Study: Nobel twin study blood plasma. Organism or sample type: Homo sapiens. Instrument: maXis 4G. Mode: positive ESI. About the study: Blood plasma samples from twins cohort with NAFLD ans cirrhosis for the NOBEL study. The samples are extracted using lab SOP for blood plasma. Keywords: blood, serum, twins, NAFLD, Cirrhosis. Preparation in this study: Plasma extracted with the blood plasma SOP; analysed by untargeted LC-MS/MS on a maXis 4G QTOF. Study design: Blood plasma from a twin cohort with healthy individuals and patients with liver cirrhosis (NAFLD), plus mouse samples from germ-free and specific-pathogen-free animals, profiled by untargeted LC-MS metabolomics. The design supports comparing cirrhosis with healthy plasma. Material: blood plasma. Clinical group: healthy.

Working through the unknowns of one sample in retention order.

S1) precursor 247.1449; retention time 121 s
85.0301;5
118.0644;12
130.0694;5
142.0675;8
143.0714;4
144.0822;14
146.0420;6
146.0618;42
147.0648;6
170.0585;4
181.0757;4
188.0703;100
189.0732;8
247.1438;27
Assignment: Tentative composition C14H19N2O2+.
Assigned peaks: 118.0644 = C8H8N+; 181.0757 = C12H9N2+ (C2H10O2 lost); 188.0703 = C11H10NO2+ (C3H9N lost); 247.1438 = C14H19N2O2+ (precursor)

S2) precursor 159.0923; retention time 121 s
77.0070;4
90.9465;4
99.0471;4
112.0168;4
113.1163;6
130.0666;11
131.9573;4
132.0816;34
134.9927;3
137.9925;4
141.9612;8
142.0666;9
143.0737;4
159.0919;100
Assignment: The ion is C10H11N2+. A better scan would help confirm this.

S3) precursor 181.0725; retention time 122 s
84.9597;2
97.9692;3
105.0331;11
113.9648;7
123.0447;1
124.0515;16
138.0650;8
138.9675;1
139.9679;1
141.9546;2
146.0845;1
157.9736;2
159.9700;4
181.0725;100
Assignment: Tentatively Theophylline, Cn1c(=O)c2[nH]cnc2n(C)c1=O (C7H8N4O2, [M+H]+).

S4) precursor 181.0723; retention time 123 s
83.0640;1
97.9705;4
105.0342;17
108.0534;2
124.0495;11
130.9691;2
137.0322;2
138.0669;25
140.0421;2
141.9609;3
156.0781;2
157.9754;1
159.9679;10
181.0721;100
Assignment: The ion is C7H9N4O2+. A better scan would help confirm this.

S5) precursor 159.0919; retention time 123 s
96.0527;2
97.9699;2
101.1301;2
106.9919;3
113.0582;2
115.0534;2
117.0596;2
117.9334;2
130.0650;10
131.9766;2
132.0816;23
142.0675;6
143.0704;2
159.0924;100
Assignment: Ion C10H11N2+, likely [M+H]+ of C10H10N2; structure open. A better scan would help confirm this.
Assigned peaks: 115.0534 = C9H7+ (CH4N2 lost); 130.0650 = C9H8N+ (CH3N lost); 132.0816 = C9H10N+ (HCN lost); 159.0924 = C10H11N2+ (precursor)
Possible structures for C10H10N2 [M+H]+ (probability): 1,2,3,4-tetrahydropyrrolo[2,3-b]indole, c1ccc2c3c([nH]c2c1)NCC3 0.34; 3-(aziridin-2-yl)-1H-indole, c1ccc2c(C3CN3)c[nH]c2c1 0.05; 2-(1H-indol-3-yl)ethanimine, N=CCc1c[nH]c2ccccc12 0.03; something else 0.58

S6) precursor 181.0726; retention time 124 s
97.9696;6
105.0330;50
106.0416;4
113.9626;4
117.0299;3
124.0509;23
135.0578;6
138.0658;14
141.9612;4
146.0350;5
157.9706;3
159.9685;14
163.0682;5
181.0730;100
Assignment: The ion is C7H9N4O2+.

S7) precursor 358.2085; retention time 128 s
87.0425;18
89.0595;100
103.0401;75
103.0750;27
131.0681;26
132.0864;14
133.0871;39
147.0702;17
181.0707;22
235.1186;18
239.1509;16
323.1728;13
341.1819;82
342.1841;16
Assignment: Losses from the precursor: NH3 to 341.1819. By mass alone: 89.0595 C4H9O2+. Often a marker: 89.0595 (polyethylene glycol unit); isomers are possible. Formula: undetermined. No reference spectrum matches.

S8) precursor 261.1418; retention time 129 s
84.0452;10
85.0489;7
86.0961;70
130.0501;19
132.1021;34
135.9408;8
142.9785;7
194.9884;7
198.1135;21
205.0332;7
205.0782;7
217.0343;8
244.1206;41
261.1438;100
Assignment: By mass alone: 132.1021 C6H14NO2+, 86.0961 C5H12N+. Often a marker: 86.0961 (leucine or isoleucine immonium); isomers are possible. Formula: undetermined. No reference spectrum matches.

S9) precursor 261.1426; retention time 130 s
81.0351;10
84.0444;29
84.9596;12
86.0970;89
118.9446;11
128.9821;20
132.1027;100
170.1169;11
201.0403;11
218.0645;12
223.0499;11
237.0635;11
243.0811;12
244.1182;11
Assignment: By mass alone: 132.1027 C6H14NO2+, 86.0970 C5H12N+, 84.0444 C4H6NO+. Often a marker: 86.0970 (leucine or isoleucine immonium), 84.0444 (glutamate or glutamine fragment); isomers are possible. Formula: undetermined. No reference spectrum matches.

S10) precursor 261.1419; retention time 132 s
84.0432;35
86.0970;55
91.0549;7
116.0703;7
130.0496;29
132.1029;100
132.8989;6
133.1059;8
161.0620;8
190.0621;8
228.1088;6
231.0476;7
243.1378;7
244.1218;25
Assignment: By mass alone: 91.0549 C7H7+, 86.0970 C5H12N+. Often a marker: 86.0970 (leucine or isoleucine immonium); isomers are possible. Formula: undetermined. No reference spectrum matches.

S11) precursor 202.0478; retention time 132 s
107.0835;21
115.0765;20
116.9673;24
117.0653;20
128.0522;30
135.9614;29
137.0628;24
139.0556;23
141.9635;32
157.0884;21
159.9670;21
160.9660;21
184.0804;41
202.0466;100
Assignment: The ion is C9H9NNaO3+. This ion alone may not settle the call. Much of the strong signal is not assigned to this ion.

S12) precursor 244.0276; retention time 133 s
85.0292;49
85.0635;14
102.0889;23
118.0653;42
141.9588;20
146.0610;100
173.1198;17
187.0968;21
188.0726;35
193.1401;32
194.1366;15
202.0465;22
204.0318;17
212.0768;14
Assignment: Tentative composition C9H10NO5S+.

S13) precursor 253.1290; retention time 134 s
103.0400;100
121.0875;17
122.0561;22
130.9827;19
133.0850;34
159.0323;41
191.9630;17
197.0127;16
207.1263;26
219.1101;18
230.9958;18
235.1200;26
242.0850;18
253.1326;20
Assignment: Tentative composition C10H21O7+. A better scan would help confirm this. Much of the strong signal is not assigned to this ion.

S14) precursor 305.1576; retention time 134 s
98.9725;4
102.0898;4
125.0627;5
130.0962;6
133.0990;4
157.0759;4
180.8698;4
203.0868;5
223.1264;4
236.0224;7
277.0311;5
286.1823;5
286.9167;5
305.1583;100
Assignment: Formula: undetermined. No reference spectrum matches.

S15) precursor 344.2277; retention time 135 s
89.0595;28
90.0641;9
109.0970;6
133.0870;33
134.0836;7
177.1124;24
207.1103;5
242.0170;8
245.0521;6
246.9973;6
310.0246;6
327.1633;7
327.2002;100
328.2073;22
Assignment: Tentative composition C14H34NO8+. This ion alone may not settle the call.
